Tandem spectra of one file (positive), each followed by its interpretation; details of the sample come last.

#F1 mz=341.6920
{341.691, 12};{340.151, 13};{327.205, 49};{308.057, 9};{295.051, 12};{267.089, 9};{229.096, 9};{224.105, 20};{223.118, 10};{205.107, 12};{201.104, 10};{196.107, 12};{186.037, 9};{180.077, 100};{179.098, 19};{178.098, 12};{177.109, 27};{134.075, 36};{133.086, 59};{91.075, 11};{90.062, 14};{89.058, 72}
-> Low-mass fragments fit 133.086 C6H13O3+, 91.075 C4H11O2+. Elutes at 2.8 min.

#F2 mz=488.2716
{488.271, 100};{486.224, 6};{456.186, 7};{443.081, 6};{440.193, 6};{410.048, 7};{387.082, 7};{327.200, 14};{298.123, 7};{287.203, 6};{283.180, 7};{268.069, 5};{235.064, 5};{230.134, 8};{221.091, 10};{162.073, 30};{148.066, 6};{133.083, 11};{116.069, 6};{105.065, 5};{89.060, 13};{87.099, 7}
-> Tentative composition C20H42NO12+. This spectrum alone may not be enough to confirm it. Elutes at 2.4 min.

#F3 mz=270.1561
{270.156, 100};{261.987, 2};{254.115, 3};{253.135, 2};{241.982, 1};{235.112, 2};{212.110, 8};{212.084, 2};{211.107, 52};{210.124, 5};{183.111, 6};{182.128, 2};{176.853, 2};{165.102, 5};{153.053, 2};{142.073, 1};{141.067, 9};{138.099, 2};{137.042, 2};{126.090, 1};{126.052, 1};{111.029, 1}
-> Tentative composition C11H20N5O3+. This scan alone may not settle the call. (p = 0.71). Elutes at 0.7 min.
Peak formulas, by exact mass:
m/z 153.053 C8H9O3+
m/z 165.102 C9H13N2O+
m/z 183.111 C7H13N5O+•
m/z 210.124 C10H16N3O2+
m/z 211.107 C10H15N2O3+
m/z 270.156 C11H20N5O3+ (precursor)

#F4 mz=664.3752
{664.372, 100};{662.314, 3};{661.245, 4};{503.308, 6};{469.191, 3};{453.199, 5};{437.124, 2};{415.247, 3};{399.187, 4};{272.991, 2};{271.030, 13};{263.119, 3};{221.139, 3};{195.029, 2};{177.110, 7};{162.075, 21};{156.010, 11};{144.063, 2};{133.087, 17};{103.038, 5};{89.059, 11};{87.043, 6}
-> Low-mass fragments fit 103.038 C4H7O3+, 89.059 C4H9O2+, 87.043 C4H7O2+. Elutes at 2.8 min.

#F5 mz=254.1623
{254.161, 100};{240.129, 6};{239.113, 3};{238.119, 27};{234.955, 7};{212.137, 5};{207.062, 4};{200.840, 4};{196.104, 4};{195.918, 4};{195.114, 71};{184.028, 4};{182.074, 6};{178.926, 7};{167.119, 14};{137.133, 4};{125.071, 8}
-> Ion C11H20N5O2+, likely [M+H]+ of C11H19N5O2; structure open. This scan alone may not settle the call. (p = 0.73). Elutes at 1.9 min.
Structure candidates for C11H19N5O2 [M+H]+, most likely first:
Verpacamide A, NC(N)=NCCCC1NC(=O)C2CCCN2C1=O: 47%
none of these: 53%
Peak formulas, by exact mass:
m/z 125.071 C6H9N2O+
m/z 195.114 C10H15N2O2+
m/z 254.161 C11H20N5O2+ (precursor)

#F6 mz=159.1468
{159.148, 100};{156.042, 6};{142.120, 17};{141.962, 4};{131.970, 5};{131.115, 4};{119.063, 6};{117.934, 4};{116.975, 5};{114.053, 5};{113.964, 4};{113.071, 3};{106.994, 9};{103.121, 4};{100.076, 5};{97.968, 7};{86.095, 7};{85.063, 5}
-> Neutral losses: NH3 to 142.120, C2H4 to 131.115. Elutes at 0.7 min.

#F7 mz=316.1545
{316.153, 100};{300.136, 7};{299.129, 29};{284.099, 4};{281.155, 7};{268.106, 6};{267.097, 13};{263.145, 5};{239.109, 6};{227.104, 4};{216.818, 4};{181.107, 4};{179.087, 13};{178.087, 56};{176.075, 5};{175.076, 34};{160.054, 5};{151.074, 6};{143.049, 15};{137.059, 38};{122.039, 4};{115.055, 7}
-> Tentative composition C18H22NO4+. This scan alone may not settle the call. (p = 0.51). Elutes at 2.8 min.
Structure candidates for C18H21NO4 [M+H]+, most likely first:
oxycodone, COc1ccc2c3c1OC1C(=O)CCC4(O)C(C2)N(C)CCC314: 12%
none of these: 88%
Peak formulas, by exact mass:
m/z 115.055 C9H7+
m/z 137.059 C8H9O2+
m/z 143.049 C10H7O+
m/z 151.074 C9H11O2+
m/z 175.076 C11H11O2+
m/z 178.087 C10H12NO2+
m/z 300.136 C18H20O4+•
m/z 316.153 C18H22NO4+ (precursor)

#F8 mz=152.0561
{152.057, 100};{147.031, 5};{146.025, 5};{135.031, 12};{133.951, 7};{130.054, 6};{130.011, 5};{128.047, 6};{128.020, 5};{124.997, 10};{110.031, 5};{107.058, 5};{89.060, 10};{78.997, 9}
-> Ion formula C5H6N5O+; adduct and structure open. This scan alone may not settle the call. Elutes at 0.8 min.

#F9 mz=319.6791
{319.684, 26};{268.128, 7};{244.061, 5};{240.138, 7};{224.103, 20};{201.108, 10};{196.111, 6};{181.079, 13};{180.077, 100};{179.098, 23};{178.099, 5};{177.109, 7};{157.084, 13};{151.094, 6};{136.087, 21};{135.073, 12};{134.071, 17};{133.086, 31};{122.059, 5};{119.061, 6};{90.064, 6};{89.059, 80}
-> Low-mass fragments fit 89.059 C4H9O2+. Elutes at 2.7 min.

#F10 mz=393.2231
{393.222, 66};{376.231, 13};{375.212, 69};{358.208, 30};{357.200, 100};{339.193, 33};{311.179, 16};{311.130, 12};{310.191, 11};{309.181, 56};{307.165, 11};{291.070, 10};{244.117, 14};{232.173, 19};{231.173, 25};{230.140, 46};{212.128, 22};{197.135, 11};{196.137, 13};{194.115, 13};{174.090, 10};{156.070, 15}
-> Tentative composition C17H33N2O8+. (p = 0.85). Elutes at 2.4 min.
Peak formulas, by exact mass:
m/z 174.090 C11H12NO+
m/z 212.128 C11H18NO3+
m/z 230.140 C11H20NO4+
m/z 231.173 C16H23O+
m/z 244.117 C11H18NO5+
m/z 307.165 C16H23N2O4+
m/z 309.181 C16H25N2O4+
m/z 311.179 C12H27N2O7+
m/z 357.200 C17H29N2O6+
m/z 358.208 C17H30N2O6+•
m/z 375.212 C17H31N2O7+
m/z 393.222 C17H33N2O8+ (precursor)

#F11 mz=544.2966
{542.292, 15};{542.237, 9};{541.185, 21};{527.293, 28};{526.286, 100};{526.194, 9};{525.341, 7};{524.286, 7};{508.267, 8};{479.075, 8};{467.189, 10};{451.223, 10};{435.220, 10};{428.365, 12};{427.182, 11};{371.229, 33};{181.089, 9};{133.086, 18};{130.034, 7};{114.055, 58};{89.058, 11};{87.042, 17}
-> Neutral losses: H2O to 526.286. Low-mass fragments fit 133.086 C6H13O3+, 114.055 C5H8NO2+. Elutes at 2.7 min.

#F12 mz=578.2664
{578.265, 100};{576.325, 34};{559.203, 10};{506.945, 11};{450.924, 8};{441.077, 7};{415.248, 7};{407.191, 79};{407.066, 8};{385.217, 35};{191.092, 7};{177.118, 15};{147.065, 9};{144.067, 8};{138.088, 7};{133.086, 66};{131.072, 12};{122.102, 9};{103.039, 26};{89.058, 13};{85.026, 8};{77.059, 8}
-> Tentative composition C22H44NO16+. This scan alone may not settle the call. Elutes at 2.7 min.

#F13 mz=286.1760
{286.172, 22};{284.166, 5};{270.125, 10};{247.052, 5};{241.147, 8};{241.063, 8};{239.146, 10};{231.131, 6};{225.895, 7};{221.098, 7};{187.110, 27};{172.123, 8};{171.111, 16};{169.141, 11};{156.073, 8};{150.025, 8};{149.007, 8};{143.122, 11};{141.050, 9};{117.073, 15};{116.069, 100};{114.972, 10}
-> Tentative composition C13H24N3O4+. This scan alone may not settle the call. Much of the strong signal is not assigned to this ion. Elutes at 2.2 min.

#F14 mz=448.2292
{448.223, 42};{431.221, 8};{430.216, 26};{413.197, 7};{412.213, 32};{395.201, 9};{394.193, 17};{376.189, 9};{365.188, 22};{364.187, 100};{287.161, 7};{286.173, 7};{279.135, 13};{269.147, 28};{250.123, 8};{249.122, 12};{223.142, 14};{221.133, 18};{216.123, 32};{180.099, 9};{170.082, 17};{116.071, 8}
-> Neutral losses: H2O to 430.216. Low-mass fragments fit 170.082 C8H12NO3+, 116.071 C5H10NO2+. Elutes at 2.2 min.

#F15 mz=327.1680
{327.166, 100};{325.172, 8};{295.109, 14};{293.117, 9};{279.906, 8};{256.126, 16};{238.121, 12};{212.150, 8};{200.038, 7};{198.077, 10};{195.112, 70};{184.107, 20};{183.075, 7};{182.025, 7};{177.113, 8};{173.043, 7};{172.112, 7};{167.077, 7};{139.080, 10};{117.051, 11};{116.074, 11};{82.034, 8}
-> Low-mass fragments fit 172.112 C12H14N+. Elutes at 2.2 min.

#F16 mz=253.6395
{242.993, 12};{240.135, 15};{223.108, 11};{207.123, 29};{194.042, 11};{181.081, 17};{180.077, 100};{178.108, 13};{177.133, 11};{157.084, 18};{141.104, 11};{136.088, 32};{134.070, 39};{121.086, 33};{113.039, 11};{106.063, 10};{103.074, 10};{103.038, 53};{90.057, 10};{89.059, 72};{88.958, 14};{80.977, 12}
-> No annotation. Elutes at 2.4 min.

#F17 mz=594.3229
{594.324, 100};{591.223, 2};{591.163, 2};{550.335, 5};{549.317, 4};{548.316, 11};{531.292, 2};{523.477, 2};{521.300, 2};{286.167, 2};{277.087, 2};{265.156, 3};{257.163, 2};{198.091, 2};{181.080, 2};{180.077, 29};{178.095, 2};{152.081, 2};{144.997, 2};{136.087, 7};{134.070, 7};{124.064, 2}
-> Neutral losses: CH2O2 to 548.316. Low-mass fragments fit 152.081 C7H10N3O+. Elutes at 2.6 min.

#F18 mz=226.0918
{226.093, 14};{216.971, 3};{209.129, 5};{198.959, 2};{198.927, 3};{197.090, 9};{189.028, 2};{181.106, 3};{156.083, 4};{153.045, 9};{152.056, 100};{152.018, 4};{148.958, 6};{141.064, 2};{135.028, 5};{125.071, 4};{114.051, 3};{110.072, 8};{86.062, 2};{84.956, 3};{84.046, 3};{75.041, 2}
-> Tentative composition C8H12N5O3+. Likely class: Imidazopyrimidines. This scan alone may not settle the call. (p = 0.69). Elutes at 0.8 min.
Structure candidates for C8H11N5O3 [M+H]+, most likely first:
Acyclovir, Nc1nc(O)c2ncn(COCCO)c2n1: 14%
none of these: 86%
Peak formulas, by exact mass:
m/z 152.056 C5H6N5O+
m/z 226.093 C8H12N5O3+ (precursor)

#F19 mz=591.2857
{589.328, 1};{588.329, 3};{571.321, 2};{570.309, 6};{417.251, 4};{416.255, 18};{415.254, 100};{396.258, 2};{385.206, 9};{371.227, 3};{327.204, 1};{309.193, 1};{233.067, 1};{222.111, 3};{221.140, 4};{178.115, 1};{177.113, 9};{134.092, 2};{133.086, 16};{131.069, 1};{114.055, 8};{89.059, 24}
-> Ion C24H47O16+, likely [M+H]+ of C24H46O16; structure open. (p = 0.88). Elutes at 2.8 min.
Structure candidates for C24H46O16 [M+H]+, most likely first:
O=C(O)C1OC(OCCOCCOCCOCCOCCOCCOCCOCCOCCO)C(O)C(O)C1O (in silico): 20%
none of these: 80%
Peak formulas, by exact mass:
m/z 89.059 C4H9O2+
m/z 133.086 C6H13O3+
m/z 177.113 C8H17O4+
m/z 385.206 C16H33O10+
m/z 415.254 C18H39O10+

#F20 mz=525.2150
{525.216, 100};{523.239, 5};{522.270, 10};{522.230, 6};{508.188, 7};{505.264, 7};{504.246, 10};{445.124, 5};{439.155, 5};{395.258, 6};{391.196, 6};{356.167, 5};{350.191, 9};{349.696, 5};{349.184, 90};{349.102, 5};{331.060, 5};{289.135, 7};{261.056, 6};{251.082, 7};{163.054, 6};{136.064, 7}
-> Tentative composition C20H38NaO14+. This scan alone may not settle the call. (p = 0.56). Elutes at 2.6 min.
Peak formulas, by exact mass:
m/z 163.054 C13H7+
m/z 261.056 C8H14NaO8+
m/z 391.196 C18H31O9+
m/z 525.216 C20H38NaO14+ (precursor)

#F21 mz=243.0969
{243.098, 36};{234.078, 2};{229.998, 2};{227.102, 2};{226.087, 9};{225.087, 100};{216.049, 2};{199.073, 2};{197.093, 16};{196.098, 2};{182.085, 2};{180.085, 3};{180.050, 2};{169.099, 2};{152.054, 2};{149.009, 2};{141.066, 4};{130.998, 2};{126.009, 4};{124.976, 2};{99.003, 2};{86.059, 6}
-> Tentatively Thymidine, Cc1cn(C2CC(O)C(CO)O2)c(=O)[nH]c1=O (C10H14N2O5, [M+H]+). This scan alone may not settle the call. (p = 0.53). Elutes at 0.9 min.
Structure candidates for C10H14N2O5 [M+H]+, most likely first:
Thymidine, Cc1cn(C2CC(O)C(CO)O2)c(=O)[nH]c1=O: 53%
none of these: 47%
Peak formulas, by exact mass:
m/z 86.059 C4H8NO+
m/z 225.087 C10H13N2O4+
m/z 243.098 C10H15N2O5+ (precursor)

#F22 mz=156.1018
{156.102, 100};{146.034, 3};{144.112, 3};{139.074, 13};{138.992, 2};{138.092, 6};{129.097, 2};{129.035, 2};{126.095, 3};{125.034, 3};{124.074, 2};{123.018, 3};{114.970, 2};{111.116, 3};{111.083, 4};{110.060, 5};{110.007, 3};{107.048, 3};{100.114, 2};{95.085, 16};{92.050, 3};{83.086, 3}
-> Ion formula C8H14NO2+; adduct and structure open. Elutes at 2.5 min.

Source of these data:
Species: Homo sapiens
Instrument: maXis impact HD
Run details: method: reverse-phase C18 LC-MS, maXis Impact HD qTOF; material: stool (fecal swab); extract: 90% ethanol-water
Data set: American Gut Phase 1 - Metabolomics
Accession: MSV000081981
